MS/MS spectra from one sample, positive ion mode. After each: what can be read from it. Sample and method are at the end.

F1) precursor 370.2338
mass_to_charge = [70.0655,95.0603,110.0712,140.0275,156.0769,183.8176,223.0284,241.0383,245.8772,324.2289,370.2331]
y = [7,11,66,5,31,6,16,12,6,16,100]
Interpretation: Ion formula probably C18H32N3O5+. Observed at 2.7 min.
Annotated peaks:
  m/z 70.0655 C4H8N+
  m/z 95.0603 C5H7N2+
  m/z 110.0712 C5H8N3+
  m/z 156.0769 C6H10N3O2+
  m/z 324.2289 C17H30N3O3+
  m/z 370.2331 C18H32N3O5+ (precursor)

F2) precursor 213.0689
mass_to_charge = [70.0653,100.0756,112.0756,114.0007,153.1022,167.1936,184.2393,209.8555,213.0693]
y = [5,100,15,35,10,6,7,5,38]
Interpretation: C9H13N2O2S+; most likely C9H12N2O2S as [M+H]+. No structure assigned. Observed at 2.3 min.
Annotated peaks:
  m/z 70.0653 C4H8N+
  m/z 100.0756 C5H10NO+
  m/z 112.0756 C6H10NO+
  m/z 114.0007 C4H4NOS+
  m/z 153.1022 C8H13N2O+
  m/z 213.0693 C9H13N2O2S+ (precursor)

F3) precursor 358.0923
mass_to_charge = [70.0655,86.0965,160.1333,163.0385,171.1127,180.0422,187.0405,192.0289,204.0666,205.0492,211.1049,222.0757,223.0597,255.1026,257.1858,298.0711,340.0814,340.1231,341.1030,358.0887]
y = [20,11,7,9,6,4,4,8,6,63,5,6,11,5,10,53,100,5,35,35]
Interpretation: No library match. Candidate ion formulas, none certain: C13H21NNaO7S+ 0.21. Mass differences fit H2O to 340.0814, C2H4O2 to 298.0711. Low-mass fragments fit 171.1127 C8H15N2O2+, 86.0965 C5H12N+, 70.0655 C4H8N+. Commonly read as 70.0655 (proline immonium), though other structures fit. Observed at 3.0 min.

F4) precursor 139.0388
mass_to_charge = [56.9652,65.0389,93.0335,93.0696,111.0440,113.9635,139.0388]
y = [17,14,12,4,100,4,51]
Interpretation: [M+H]+ of C7H6O3; a weak lead is 3,4-Dihydroxybenzaldehyde, O=Cc1ccc(O)c(O)c1 or something close to it. Observed at 3.0 min.
Chance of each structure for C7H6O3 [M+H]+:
  3,4-Dihydroxybenzaldehyde, O=Cc1ccc(O)c(O)c1, p=0.29
  2,3-Dihydroxybenzaldehyde, O=Cc1cccc(O)c1O, p=0.06
  2,5-Dihydroxybenzaldehyde, O=Cc1cc(O)ccc1O, p=0.04
  other, p=0.61
Annotated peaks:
  m/z 65.0389 C5H5+
  m/z 93.0335 C6H5O+
  m/z 111.0440 C6H7O2+
  m/z 139.0388 C7H7O3+ (precursor)

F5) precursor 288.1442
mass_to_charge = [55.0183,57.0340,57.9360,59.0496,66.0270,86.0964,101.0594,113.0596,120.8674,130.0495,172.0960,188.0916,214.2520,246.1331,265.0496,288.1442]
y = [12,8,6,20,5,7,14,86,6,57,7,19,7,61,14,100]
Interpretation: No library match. Candidate ion formulas, none certain: C13H22NO6+ 0.86. Assuming C13H22NO6+: fragment formulas: 246.1331 C11H20NO5+, 188.0916 C8H14NO4+, 172.0960 C8H14NO3+, 130.0495 C5H8NO3+, 113.0596 C6H9O2+, 101.0594 C5H9O2+, 86.0964 C5H12N+, 59.0496 C3H7O+, 57.0340 C3H5O+, 55.0183 C3H3O+. Mass differences fit C2H2O to 246.1331. Observed at 2.9 min.

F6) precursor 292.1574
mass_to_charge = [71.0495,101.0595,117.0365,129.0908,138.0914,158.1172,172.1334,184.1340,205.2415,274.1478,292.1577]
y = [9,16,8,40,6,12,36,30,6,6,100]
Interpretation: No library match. No confident formula. Mass differences fit H2O to 274.1478. Low-mass fragments fit 172.1334 C9H18NO2+, 158.1172 C8H16NO2+, 129.0908 C7H13O2+, 101.0595 C5H9O2+, 71.0495 C4H7O+. Observed at 0.8 min.

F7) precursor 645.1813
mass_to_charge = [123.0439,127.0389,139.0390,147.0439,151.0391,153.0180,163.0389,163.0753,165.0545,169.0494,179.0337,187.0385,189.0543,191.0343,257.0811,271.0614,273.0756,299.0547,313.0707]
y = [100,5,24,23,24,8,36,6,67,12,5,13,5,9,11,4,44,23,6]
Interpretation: Ion formula probably C31H33O15+. Observed at 2.7 min.
Annotated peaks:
  m/z 123.0439 C7H7O2+
  m/z 127.0389 C6H7O3+
  m/z 139.0390 C7H7O3+
  m/z 147.0439 C9H7O2+
  m/z 151.0391 C8H7O3+
  m/z 153.0180 C7H5O4+
  m/z 163.0389 C9H7O3+
  m/z 163.0753 C10H11O2+
  m/z 165.0545 C9H9O3+
  m/z 169.0494 C8H9O4+
  m/z 179.0337 C9H7O4+
  m/z 187.0385 C11H7O3+
  m/z 189.0543 C11H9O3+
  m/z 191.0343 C10H7O4+
  m/z 257.0811 C15H13O4+
  m/z 273.0756 C15H13O5+
  m/z 299.0547 C16H11O6+
  m/z 313.0707 C17H13O6+

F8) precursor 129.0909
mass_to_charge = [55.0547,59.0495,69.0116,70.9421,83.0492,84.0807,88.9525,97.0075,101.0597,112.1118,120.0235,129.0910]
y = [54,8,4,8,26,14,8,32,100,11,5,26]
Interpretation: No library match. No confident formula. Mass differences fit C2H4 to 101.0597, C2H6O to 83.0492. Low-mass fragments fit 101.0597 C5H9O2+, 84.0807 C5H10N+, 83.0492 C5H7O+, 59.0495 C3H7O+. Observed at 2.5 min.

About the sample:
Source given for the study: environmental samples
Mass spectrometer: Q Exactive
Sample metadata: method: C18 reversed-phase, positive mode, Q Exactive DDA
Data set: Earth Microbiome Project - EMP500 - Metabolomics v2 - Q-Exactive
